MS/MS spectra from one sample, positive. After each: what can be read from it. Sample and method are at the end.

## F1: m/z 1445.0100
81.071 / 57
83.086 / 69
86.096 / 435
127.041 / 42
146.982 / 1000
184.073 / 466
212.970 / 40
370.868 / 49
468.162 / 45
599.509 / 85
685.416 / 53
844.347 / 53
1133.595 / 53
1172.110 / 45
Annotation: Low-mass fragments fit 86.096 C5H12N+, 83.086 C6H11+, 81.071 C6H9+. Observed at 7.3 min.

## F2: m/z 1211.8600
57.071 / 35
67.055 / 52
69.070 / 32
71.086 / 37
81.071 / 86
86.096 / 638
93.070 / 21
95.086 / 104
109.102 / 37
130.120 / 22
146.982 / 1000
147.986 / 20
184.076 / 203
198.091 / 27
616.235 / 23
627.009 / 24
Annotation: Low-mass fragments fit 95.086 C7H11+, 86.096 C5H12N+, 81.071 C6H9+, 67.055 C5H7+. Observed at 6.8 min.

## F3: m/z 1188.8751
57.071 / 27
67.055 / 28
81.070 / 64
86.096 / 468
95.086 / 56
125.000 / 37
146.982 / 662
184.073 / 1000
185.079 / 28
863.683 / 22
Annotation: Low-mass fragments fit 95.086 C7H11+, 86.096 C5H12N+, 81.070 C6H9+. Observed at 7.3 min.

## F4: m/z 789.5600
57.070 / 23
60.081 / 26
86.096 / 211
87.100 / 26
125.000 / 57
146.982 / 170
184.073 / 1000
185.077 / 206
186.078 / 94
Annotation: Ion formula probably C44H80NNaO7P+. Likely class: Glycerophospholipids. The selected precursor is its M+1 isotope peak. Confidence 0.87. Observed at 6.6 min.

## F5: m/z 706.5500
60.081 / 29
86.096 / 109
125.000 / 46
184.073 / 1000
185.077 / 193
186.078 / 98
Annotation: Formula candidates: C37H77N3O7P+ (95% of fragment height). Low-mass fragments fit 86.096 C5H12N+. Observed at 7.6 min.

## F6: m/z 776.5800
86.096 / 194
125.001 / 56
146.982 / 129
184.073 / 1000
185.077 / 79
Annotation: Ion C42H83NO9P+, likely [M+H]+ of C42H82NO9P; structure open. Likely class: Glycerophospholipids. Confidence 0.84. Observed at 6.3 min.
Peak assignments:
m/z 184.073 C5H15NO4P+
m/z 86.096 C5H12N+

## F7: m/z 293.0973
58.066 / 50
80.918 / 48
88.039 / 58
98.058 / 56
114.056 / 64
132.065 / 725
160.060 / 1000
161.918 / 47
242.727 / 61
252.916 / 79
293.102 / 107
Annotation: [M+H]+ of C10H16N2O8; probably EDTA, O=C(O)CN(CCN(CC(=O)O)CC(=O)O)CC(=O)O or a near isomer. Likely class: Carboxylic acids and derivatives. Confidence 0.83. Observed at 9.0 min.
Chance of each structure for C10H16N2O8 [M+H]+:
EDTA, O=C(O)CN(CCN(CC(=O)O)CC(=O)O)CC(=O)O: 46%
something else: 54%
Peak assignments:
m/z 160.060 C6H10NO4+ (loss of C4H7NO4)
m/z 132.065 C5H10NO3+ (loss of C5H7NO5)
m/z 88.039 C3H6NO2+
m/z 58.066 C3H8N+

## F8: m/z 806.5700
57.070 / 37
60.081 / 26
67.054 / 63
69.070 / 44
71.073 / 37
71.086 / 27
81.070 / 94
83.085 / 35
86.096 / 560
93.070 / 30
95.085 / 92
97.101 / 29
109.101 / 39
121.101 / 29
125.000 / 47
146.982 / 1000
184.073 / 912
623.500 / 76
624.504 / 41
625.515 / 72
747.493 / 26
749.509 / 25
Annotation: Ion formula probably C44H82NNaO8P+. Likely class: Glycerophospholipids. Confidence 0.88. Observed at 7.6 min.
Peak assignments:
m/z 146.982 C2H5NaO4P+
m/z 95.085 C7H11+
m/z 86.096 C5H12N+
m/z 81.070 C6H9+
m/z 69.070 C5H9+
m/z 67.054 C5H7+

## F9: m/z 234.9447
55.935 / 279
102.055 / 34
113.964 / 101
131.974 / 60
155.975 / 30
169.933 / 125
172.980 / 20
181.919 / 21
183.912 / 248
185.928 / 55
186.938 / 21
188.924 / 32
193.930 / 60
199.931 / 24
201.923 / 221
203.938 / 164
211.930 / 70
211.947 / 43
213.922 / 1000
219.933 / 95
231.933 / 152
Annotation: Likely inorganic or metal-containing ion. Confidence 0.80. Observed at 8.0 min.

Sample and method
Source: Homo sapiens
Mass spectrometer: Q Exactive
Preparation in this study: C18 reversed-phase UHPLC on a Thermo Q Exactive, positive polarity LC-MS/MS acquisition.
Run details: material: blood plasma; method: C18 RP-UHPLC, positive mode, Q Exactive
Title: ONR HumanStudy
